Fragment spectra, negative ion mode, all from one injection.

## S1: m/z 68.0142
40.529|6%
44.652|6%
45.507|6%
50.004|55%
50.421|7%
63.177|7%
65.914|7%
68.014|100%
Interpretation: Ion C3H2NO-, likely [M-H]- of C3H3NO; structure open. Elutes at 18.2 min. Energy setting: 77.
Fragment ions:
- 50.004 C3N- loss of H2O
- 68.014 C3H2NO- (precursor)

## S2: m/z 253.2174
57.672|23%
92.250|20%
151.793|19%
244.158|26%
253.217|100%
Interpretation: The ion is C16H29O2-. This scan alone may not settle the call. Elutes at 18.2 min. Energy setting: 77.

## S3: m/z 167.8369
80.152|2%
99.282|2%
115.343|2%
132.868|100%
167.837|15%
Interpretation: Likely inorganic or metal-containing ion. This scan alone may not settle the call. Elutes at 18.2 min. Energy setting: 77.

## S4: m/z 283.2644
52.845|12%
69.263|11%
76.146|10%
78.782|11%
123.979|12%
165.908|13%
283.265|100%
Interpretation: The ion is C18H35O2-. This scan alone may not settle the call. Elutes at 18.2 min. Energy setting: 77.

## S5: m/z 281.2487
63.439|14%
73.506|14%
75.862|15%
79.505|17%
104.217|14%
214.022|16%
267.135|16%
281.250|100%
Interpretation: The ion is C18H33O2-. This scan alone may not settle the call. Much of the strong signal is not assigned to this ion. Elutes at 18.2 min. Energy setting: 77.

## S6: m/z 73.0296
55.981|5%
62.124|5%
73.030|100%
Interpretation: The ion is C3H5O2-. This scan alone may not settle the call. Elutes at 18.2 min. Energy setting: 77.

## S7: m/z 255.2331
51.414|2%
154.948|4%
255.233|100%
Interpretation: The ion is C16H31O2-. This scan alone may not settle the call. Elutes at 18.2 min. Energy setting: 77.

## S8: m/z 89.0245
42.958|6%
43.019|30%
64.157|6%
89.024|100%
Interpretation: The ion is C3H5O3-. This scan alone may not settle the call. Elutes at 18.2 min. Energy setting: 77.
Fragment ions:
- 43.019 C2H3O- loss of CH2O2
- 89.024 C3H5O3- (precursor)

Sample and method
Organism: Escherichia coli
Instrument: Thermo Orbitrap Exploris 240
Preparation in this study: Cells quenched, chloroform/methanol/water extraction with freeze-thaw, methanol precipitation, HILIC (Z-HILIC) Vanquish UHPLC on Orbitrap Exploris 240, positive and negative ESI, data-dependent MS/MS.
Material: bacterial cell pellet
Time: 2 h
Dose: 4x MIC
Strain: clinical isolate
Data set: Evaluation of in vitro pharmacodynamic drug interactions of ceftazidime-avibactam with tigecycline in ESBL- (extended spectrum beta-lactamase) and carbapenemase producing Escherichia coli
